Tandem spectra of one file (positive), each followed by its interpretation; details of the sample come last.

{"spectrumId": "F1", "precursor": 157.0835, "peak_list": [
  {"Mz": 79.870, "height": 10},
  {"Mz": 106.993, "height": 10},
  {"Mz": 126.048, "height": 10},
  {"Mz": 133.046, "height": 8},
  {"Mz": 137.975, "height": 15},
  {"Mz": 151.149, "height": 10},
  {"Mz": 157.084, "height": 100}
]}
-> Tentative composition C6H14NaO3+. Another ion of the same compound would help confirm this. Observed at 4.4 min.

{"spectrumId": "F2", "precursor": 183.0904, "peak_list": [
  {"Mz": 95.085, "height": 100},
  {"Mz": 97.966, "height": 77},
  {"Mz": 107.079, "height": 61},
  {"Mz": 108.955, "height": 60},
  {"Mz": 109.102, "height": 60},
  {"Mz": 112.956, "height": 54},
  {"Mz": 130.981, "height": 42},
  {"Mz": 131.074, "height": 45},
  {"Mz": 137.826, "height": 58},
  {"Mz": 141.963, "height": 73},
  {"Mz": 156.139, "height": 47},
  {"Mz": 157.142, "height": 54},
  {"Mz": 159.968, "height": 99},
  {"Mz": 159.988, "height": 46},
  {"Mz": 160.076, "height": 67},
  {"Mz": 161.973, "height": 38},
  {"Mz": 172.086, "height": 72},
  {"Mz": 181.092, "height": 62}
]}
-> By mass alone: 109.102 C8H13+. Observed at 4.3 min.

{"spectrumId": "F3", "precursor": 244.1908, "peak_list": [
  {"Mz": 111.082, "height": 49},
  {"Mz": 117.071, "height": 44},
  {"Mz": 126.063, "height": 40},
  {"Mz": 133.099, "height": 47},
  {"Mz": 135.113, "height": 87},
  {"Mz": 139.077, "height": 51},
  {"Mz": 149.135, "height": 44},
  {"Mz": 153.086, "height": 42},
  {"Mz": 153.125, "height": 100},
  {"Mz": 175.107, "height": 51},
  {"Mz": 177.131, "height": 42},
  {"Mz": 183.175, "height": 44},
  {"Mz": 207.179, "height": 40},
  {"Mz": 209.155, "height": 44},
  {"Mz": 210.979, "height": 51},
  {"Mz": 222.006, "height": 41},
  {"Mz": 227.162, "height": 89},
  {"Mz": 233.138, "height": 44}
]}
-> Composition C13H26NO3+; not identified further. Some main peaks are unassigned, so the spectrum may be mixed. Observed at 4.3 min.

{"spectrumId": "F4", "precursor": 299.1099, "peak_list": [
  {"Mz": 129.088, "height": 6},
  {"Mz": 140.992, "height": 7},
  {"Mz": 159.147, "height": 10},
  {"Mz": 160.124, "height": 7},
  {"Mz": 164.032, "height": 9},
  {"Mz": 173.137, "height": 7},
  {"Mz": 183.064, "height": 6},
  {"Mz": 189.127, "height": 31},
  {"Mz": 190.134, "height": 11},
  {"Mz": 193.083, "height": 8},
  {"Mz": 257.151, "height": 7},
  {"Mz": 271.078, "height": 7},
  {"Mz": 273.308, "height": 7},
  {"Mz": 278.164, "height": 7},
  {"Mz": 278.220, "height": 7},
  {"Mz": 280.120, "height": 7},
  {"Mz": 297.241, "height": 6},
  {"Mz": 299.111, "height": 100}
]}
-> Tentative composition C12H20NaO7+. Another ion of the same compound would help confirm this. Observed at 4.3 min.

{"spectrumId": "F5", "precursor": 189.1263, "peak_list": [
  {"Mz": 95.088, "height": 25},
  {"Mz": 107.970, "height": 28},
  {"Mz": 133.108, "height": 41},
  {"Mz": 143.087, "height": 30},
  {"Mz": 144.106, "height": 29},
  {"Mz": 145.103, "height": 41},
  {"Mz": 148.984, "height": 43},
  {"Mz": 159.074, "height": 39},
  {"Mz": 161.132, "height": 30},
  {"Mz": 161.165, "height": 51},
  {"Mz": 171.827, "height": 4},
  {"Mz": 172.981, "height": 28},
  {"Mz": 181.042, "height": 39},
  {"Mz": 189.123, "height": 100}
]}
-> Tentative composition C11H18NaO+. Another ion of the same compound would help confirm this. Some main peaks are unassigned, so the spectrum may be mixed. Observed at 4.3 min.

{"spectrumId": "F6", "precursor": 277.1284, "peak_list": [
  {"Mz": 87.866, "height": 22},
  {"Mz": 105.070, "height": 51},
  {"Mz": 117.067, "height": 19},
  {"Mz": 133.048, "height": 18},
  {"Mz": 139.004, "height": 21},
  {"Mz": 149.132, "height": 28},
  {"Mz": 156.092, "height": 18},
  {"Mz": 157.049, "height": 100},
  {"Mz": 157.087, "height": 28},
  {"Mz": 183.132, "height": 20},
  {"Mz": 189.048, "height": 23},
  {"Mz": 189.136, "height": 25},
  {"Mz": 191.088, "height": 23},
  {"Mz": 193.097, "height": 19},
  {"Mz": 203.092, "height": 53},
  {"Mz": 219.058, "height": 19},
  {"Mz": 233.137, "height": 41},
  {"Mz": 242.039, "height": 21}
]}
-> Tentatively Triethyl citrate, CCOC(=O)CC(O)(CC(=O)OCC)C(=O)OCC (C12H20O7, [M+H]+). Some main peaks are unassigned, so the spectrum may be mixed. Observed at 4.3 min.

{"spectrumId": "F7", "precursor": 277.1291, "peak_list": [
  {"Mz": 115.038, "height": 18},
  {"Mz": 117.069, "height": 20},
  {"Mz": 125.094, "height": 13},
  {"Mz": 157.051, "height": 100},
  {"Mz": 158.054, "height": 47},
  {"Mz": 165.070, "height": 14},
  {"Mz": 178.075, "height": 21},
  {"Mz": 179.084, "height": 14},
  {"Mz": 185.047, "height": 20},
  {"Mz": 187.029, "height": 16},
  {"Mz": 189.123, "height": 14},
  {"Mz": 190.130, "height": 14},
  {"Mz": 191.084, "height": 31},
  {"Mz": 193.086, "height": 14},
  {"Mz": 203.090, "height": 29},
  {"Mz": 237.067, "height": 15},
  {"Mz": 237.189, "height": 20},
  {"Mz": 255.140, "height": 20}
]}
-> Tentatively Triethyl citrate, CCOC(=O)CC(O)(CC(=O)OCC)C(=O)OCC (C12H20O7, [M+H]+). Some main peaks are unassigned, so the spectrum may be mixed. Observed at 4.3 min.

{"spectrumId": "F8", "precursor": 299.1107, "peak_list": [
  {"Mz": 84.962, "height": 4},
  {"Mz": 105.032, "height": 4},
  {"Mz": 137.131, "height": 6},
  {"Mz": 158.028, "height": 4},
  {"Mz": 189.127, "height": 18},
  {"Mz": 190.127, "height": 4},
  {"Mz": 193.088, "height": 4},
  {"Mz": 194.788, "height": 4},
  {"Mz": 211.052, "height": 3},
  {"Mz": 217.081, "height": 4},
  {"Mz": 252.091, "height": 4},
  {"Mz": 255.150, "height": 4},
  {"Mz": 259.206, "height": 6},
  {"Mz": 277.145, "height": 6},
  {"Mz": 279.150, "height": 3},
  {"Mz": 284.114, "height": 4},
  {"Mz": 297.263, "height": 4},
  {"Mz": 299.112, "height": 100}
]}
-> Tentative composition C12H20NaO7+. Another ion of the same compound would help confirm this. Observed at 4.4 min.

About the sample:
Organism listed for the study: Homo sapiens
MS platform: maXis
Study design: Personal beauty products brought in by volunteers were analysed by LC-MS/MS to catalogue ingredients that later appear on skin. The products were sampled before the study (T0) and when volunteers returned to their normal routine (weeks 7-9). Each run is one product from one volunteer.
Sample metadata: method: UPLC-Q-TOF maXis positive mode; material: personal beauty product
Project: Personal Beauty products used during T0 and T7-T9
Accession: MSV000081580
